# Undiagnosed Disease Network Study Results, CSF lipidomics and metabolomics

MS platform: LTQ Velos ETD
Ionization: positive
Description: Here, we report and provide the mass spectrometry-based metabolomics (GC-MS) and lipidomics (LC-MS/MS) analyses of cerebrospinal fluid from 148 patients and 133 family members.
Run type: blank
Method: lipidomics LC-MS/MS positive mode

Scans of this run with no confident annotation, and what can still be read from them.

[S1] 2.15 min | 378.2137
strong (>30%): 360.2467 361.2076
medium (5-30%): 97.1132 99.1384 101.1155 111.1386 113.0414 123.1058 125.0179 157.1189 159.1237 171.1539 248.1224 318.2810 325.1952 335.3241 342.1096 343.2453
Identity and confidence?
Best ion formula, uncertain: C17H32NO8+. This scan alone may not settle the call.

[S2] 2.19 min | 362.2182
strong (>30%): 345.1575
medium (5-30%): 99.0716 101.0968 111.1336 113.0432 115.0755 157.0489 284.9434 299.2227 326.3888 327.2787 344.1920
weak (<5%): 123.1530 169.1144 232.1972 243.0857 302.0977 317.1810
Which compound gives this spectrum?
The ion is C17H32NO7+. This scan alone may not settle the call. Some main peaks are unassigned, so the spectrum may be mixed.

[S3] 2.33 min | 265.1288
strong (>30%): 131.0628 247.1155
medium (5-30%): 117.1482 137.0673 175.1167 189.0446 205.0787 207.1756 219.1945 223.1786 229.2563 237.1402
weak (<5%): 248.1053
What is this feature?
Ion C11H21O7+, likely [M+H]+ of C11H20O7; structure open. Class: Carboxylic acids and derivatives. Another ion of the same compound would help confirm this.
Fragment ions: m/z 247.1155 C11H19O6+ loss of H2O

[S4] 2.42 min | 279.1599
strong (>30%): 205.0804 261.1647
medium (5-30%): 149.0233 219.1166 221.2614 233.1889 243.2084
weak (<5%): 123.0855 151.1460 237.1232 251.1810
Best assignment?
Best ion formula, uncertain: C16H23O4+. This scan alone may not settle the call. Some main peaks are unassigned, so the spectrum may be mixed.

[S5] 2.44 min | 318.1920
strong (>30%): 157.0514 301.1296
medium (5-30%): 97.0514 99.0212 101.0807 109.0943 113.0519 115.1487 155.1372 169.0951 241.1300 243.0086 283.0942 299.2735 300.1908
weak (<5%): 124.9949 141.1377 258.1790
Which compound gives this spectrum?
The ion is C15H28NO6+. This scan alone may not settle the call. Some main peaks are unassigned, so the spectrum may be mixed.

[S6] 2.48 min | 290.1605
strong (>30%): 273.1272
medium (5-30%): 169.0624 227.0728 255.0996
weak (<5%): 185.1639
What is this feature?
The ion is C13H24NO6+. This scan alone may not settle the call. Some main peaks are unassigned, so the spectrum may be mixed.

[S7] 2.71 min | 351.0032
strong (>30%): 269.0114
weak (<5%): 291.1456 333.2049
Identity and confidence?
Probably not a sample metabolite as such: salt cluster ion, C8H12O8Na5+. This scan alone may not settle the call.

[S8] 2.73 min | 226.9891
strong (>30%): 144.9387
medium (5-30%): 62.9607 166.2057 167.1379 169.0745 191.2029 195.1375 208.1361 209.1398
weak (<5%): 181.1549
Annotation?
Reads as inorganic or metal-containing ion. This scan alone may not settle the call.
